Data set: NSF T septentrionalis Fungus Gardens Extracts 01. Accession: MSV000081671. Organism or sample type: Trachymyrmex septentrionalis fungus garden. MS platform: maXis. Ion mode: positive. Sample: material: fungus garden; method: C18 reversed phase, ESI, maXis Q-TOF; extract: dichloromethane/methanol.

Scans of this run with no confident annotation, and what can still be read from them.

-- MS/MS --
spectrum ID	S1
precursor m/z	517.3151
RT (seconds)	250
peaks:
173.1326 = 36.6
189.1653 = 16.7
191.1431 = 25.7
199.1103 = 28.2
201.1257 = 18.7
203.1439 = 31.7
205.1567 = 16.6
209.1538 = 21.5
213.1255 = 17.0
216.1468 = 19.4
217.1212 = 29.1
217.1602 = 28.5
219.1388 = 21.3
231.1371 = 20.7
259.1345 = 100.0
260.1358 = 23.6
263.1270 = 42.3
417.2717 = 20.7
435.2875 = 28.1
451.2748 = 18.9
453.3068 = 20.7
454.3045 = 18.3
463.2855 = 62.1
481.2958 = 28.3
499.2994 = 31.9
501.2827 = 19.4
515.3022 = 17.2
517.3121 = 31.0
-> The ion is C30H45O7+.

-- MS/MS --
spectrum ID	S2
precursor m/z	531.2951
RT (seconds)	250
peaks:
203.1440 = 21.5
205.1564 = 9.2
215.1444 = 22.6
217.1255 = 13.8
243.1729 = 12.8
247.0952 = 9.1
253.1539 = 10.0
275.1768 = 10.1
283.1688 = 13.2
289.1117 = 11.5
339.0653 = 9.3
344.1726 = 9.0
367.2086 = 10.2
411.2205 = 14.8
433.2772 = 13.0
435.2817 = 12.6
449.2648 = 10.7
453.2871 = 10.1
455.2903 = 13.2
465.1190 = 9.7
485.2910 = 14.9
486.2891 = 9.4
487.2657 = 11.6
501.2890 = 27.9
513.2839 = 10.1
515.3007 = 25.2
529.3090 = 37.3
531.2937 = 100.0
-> The ion is C30H43O8+. This scan alone may not settle the call.

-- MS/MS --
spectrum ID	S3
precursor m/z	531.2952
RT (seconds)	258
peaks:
185.1326 = 13.4 C14H17+
191.1461 = 9.0
201.1249 = 9.5
205.1618 = 25.3
215.1093 = 8.5
215.1428 = 11.3 C15H19O+
219.1401 = 11.7
225.0554 = 8.6 C14H9O3+
265.1074 = 10.6 C14H17O5+
287.0552 = 100.0 C15H11O6+
327.1537 = 9.3
329.1898 = 10.6
373.2460 = 8.7
391.2188 = 8.6
404.4757 = 8.9
451.2921 = 10.6
471.3134 = 12.1
485.2884 = 12.2 C29H41O6+
485.3223 = 8.8
486.3284 = 9.7
487.3149 = 8.4
495.2723 = 19.8 C30H39O6+
497.2805 = 23.5
498.2894 = 8.8
515.2985 = 25.0
528.2924 = 10.9
529.3104 = 25.3
531.2875 = 18.7
-> Tentative composition C30H43O8+.

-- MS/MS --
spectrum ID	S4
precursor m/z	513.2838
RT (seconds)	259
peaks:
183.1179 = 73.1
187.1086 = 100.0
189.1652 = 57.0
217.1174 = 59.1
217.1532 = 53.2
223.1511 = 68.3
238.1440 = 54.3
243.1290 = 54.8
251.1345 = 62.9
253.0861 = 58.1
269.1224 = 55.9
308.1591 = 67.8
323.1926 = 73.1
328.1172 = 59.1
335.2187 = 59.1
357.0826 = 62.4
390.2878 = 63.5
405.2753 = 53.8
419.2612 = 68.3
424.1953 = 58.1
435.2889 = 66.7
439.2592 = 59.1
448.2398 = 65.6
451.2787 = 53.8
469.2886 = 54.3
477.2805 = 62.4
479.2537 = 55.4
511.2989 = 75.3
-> Tentative composition C30H41O7+. Another ion of the same compound would help confirm this. Much of the strong signal is not assigned to this ion.

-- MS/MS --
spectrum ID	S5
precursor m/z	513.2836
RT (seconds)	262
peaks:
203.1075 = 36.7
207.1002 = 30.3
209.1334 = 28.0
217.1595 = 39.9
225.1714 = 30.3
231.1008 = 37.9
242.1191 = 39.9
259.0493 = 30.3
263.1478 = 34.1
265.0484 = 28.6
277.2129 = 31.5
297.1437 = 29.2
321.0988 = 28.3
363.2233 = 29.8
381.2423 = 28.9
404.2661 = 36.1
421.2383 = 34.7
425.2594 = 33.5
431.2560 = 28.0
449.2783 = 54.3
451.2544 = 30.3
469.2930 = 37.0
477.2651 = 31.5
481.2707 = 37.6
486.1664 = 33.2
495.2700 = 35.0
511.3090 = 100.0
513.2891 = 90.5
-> Neutral losses: CO2 to 469.2930, C5H8O4 to 381.2423.

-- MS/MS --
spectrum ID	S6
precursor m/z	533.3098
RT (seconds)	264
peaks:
187.1512 = 13.8
189.1308 = 10.4
191.1046 = 12.1
217.1203 = 7.7
217.1545 = 5.9
227.1106 = 6.4
229.0530 = 9.3
233.1187 = 13.1
251.1679 = 11.3
259.1290 = 6.3
263.1299 = 8.0
269.1234 = 7.5 C10H21O8+
277.2007 = 6.9 C14H29O5+
287.0555 = 100.0 C15H11O6+
288.0587 = 9.9
365.2114 = 6.4
365.2738 = 5.9
406.2917 = 5.9
421.2825 = 8.9
423.2975 = 7.5
469.2897 = 9.2
471.3007 = 9.1
481.2874 = 6.4
482.2918 = 6.8
497.2878 = 8.0 C30H41O6+
515.2911 = 8.5
531.2885 = 9.1
533.3029 = 8.5
-> The ion is C30H45O8+. This scan alone may not settle the call.

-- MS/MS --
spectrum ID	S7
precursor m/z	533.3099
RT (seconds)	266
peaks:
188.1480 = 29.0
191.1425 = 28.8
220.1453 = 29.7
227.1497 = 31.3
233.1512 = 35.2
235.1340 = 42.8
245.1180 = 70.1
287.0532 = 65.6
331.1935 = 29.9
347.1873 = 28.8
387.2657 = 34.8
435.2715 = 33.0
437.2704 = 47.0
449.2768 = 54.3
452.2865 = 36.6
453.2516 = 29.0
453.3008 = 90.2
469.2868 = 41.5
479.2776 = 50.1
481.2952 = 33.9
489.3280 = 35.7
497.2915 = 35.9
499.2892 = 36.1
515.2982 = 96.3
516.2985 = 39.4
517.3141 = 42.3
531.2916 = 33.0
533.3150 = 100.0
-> Neutral losses: H2O to 515.2982, 3 H2O to 479.2776.

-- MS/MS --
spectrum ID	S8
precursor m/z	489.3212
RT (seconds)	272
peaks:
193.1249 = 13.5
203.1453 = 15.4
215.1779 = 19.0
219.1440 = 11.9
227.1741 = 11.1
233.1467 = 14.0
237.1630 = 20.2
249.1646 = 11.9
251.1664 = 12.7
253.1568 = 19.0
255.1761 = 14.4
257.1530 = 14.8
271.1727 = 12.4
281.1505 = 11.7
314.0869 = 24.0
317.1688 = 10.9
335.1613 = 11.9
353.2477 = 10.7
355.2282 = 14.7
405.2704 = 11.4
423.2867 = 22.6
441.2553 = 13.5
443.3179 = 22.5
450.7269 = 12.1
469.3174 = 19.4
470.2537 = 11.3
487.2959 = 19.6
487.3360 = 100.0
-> Tentative composition C29H45O6+. This scan alone may not settle the call. Much of the strong signal is not assigned to this ion.

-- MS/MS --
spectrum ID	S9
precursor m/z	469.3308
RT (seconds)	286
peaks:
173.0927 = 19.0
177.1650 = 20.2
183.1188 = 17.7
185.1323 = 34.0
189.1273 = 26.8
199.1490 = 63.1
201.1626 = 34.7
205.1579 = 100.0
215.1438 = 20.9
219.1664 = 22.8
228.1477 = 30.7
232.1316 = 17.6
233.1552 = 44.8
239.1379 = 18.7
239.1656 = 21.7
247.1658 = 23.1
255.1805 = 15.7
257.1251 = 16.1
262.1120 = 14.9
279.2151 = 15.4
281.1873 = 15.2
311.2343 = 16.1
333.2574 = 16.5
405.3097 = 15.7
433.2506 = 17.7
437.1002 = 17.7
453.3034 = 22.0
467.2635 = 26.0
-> The ion is C30H45O4+. Much of the strong signal is not assigned to this ion.

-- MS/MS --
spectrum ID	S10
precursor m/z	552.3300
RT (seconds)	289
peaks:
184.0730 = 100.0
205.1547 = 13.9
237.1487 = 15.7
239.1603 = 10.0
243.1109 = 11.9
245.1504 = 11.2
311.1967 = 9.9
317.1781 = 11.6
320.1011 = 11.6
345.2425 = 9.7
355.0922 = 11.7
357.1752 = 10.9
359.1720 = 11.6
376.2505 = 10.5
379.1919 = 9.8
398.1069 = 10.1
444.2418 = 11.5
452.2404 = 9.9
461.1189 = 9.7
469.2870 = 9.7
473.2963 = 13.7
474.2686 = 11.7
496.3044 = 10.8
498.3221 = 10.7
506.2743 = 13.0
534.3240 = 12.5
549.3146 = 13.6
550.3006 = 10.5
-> Tentative composition C26H51NO9P+.

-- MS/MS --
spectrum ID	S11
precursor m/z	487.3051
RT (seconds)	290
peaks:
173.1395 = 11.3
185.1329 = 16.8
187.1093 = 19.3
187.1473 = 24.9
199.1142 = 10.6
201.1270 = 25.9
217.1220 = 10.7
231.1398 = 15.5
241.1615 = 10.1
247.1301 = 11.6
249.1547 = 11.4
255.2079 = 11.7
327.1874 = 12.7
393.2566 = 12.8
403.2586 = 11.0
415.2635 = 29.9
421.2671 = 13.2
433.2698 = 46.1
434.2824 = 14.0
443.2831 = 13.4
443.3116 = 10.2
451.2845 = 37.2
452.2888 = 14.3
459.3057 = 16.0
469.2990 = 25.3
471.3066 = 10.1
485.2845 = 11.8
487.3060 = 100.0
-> The ion is C29H43O6+.

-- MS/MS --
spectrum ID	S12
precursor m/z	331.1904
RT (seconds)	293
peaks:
171.0774 = 11.6
173.0973 = 5.8
183.1195 = 5.2
185.0941 = 9.3
188.0825 = 12.4 C12H12O2+•
189.1278 = 4.6 C13H17O+
203.1073 = 100.0 C13H15O2+
204.1122 = 8.0
208.1371 = 4.6
211.1082 = 5.6
212.1532 = 5.5
215.1109 = 14.4
216.1120 = 5.5
227.1398 = 4.6
229.1220 = 8.0 C15H17O2+
239.1438 = 12.9 C17H19O+
246.1194 = 3.6
249.1574 = 4.4
252.1497 = 4.5
253.1526 = 4.5
267.1680 = 15.9
268.1814 = 10.2 C19H24O+•
285.1441 = 13.5
285.1815 = 8.7
286.1507 = 8.5
313.1820 = 20.3
314.1847 = 4.2
331.1886 = 11.5 C20H27O4+ precursor
-> Ion C20H27O4+, likely [M+H]+ of C20H26O4; structure open. This scan alone may not settle the call.
Chance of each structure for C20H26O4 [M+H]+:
15-Hydroxy-7-oxodehydroabietic acid, CC(C)(O)c1ccc2c(c1)C(=O)CC1C(C)(C(=O)O)CCCC21C: 16%
not listed: 84%

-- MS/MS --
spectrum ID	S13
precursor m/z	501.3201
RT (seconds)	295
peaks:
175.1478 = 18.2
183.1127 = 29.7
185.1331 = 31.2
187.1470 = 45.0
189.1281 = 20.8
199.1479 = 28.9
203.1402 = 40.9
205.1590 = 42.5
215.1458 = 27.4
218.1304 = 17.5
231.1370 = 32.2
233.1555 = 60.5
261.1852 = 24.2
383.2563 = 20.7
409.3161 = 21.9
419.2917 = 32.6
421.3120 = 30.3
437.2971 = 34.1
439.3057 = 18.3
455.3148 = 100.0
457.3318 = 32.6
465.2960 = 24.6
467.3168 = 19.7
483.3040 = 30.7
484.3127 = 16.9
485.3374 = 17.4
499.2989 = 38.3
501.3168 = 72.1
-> Neutral losses: CO2 to 457.3318, CH2O2 to 455.3148.

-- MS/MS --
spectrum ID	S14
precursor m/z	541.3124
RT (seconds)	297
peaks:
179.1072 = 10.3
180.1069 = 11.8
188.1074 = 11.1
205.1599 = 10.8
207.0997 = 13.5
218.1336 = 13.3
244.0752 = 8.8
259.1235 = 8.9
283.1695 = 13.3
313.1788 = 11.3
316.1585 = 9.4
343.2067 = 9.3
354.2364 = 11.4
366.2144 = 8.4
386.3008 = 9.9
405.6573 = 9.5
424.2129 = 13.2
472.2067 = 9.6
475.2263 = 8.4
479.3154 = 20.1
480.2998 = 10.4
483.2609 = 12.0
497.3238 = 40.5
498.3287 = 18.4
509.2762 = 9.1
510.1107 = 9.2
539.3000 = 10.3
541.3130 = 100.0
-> Tentative composition C30H46NaO7+. This scan alone may not settle the call.

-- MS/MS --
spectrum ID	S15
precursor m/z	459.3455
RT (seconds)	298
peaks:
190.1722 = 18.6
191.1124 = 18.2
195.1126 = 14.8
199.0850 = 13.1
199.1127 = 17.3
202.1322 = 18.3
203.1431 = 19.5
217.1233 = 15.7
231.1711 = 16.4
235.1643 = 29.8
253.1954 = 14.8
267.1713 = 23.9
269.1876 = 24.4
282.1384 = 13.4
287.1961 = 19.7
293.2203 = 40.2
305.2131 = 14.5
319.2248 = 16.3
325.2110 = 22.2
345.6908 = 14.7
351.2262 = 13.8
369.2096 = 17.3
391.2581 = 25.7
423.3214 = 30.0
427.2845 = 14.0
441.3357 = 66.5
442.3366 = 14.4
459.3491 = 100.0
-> Tentative composition C29H47O4+. Much of the strong signal is not assigned to this ion.

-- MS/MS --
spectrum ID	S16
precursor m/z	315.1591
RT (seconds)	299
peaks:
173.0684 = 6.7
187.0752 = 100.0 C12H11O2+
188.0744 = 11.2
189.0743 = 6.1
189.0944 = 8.7
196.1014 = 3.7
199.0736 = 15.8
199.1483 = 4.8 C15H19+
209.0735 = 6.7
211.1502 = 9.6
213.0932 = 28.1
214.0960 = 9.6
221.1171 = 5.1 C13H17O3+
221.1313 = 5.3 C17H17+
224.1212 = 6.7
228.0616 = 5.8
231.0320 = 4.4
251.1405 = 6.7
256.1366 = 8.5
269.1560 = 5.2
281.0510 = 4.3
286.2330 = 6.2
296.1000 = 8.7
313.3207 = 4.7
-> Ion C19H23O4+, likely [M+H]+ of C19H22O4; structure open.

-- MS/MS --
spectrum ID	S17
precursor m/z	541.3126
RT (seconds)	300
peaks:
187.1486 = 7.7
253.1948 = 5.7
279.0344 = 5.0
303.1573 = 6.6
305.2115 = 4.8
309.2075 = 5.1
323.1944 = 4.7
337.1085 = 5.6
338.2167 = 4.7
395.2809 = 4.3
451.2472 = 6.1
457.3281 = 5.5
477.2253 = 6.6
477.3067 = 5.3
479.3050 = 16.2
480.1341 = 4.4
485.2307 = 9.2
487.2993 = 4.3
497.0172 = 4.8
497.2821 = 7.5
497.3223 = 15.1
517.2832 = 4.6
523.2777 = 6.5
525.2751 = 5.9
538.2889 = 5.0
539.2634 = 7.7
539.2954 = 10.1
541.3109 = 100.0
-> Tentative composition C30H46NaO7+.

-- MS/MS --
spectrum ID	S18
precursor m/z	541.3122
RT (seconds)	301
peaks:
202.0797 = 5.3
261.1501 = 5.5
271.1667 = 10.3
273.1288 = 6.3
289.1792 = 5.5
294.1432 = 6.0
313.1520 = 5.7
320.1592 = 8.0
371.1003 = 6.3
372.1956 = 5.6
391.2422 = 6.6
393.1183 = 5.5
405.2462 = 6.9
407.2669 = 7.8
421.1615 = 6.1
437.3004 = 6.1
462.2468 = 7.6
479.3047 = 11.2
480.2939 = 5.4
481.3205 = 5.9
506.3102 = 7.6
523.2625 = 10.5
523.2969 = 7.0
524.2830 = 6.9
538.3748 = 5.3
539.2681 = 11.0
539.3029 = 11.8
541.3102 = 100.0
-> Tentative composition C30H46NaO7+. This scan alone may not settle the call.

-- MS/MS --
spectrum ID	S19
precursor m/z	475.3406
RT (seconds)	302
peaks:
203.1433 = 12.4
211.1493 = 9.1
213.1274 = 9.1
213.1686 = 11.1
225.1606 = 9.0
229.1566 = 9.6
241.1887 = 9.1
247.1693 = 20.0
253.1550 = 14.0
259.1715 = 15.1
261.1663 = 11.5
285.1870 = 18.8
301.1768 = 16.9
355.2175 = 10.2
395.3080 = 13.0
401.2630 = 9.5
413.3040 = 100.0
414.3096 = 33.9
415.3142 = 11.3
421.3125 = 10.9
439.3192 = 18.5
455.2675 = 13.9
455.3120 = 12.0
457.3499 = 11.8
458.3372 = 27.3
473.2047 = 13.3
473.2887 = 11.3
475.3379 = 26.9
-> Tentative composition C29H47O5+.
